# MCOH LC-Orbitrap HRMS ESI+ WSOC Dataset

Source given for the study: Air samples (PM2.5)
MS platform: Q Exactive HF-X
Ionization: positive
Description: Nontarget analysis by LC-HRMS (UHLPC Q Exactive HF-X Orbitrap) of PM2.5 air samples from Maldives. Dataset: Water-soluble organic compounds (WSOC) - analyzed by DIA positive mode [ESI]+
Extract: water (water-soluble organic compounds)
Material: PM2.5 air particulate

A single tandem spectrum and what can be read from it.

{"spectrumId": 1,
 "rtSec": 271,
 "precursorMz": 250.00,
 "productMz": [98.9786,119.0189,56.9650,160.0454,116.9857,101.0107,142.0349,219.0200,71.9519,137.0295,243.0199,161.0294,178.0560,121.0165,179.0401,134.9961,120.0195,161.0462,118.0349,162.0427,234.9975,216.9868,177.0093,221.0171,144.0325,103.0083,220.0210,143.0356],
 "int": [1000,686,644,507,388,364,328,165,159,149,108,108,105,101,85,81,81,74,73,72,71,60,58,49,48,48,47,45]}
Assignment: Likely inorganic or metal-containing ion. A better scan would help confirm this.
